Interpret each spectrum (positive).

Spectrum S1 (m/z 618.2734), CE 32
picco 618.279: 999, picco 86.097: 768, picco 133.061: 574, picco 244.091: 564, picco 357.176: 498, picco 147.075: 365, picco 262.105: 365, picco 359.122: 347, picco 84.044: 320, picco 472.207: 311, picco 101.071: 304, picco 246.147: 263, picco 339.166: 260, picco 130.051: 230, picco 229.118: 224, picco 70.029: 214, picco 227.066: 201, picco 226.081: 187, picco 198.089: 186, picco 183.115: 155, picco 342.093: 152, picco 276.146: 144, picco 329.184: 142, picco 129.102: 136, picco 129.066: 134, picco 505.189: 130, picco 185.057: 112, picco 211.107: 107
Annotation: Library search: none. Formula: undetermined. Low-mass fragments fit 130.051 C5H8NO3+, 129.102 C6H13N2O+, 129.066 C5H9N2O2+, 101.071 C4H9N2O+, 86.097 C5H12N+, 84.044 C4H6NO+, 70.029 C3H4NO+. Possible markers: 86.097 (leucine or isoleucine immonium), 84.044 (glutamate or glutamine fragment). Eluted at 193 s.

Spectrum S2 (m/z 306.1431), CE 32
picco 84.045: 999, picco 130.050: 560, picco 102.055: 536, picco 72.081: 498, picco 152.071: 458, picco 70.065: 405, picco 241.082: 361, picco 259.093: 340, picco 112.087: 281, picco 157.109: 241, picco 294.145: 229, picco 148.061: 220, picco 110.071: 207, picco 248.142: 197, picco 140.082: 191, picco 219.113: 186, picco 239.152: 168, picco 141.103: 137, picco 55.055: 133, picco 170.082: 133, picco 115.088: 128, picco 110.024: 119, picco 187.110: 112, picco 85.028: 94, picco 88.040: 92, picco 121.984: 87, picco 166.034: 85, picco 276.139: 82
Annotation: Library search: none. Formula: undetermined. Low-mass fragments fit 170.082 C8H12NO3+, 141.103 C7H13N2O+, 140.082 C6H10N3O+, 130.050 C5H8NO3+, 112.087 C5H10N3+, 110.071 C5H8N3+, 110.024 C5H4NO2+, 102.055 C4H8NO2+, 88.040 C3H6NO2+, 85.028 C4H5O2+, 84.045 C4H6NO+, 72.081 C4H10N+, 70.065 C4H8N+, 55.055 C4H7+. Possible markers: 110.071 (histidine immonium), 84.045 (glutamate or glutamine fragment), 70.065 (proline immonium). The spectrum may be mixed. Eluted at 186 s.

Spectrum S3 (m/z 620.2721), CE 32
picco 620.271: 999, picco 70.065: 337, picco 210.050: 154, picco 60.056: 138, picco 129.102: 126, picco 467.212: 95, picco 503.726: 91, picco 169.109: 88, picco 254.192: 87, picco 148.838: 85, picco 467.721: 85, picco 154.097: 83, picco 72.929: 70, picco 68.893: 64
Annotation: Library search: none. Formula: undetermined. Low-mass fragments fit 169.109 C7H13N4O+, 154.097 C7H12N3O+, 129.102 C6H13N2O+, 70.065 C4H8N+. Possible markers: 70.065 (proline immonium). Eluted at 201 s.

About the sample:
MS platform: Thermo Q Exactive HF-X Orbitrap
Study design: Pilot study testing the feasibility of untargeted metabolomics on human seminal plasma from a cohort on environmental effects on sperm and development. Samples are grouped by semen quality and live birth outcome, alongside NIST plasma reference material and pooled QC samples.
Sample metadata: run type: pooled QC; chromatography: Reversed phase; Acquity UPLC HSS T3 C18 (100 x 2.1mm, 1.8um); material: Seminal plasma
Study: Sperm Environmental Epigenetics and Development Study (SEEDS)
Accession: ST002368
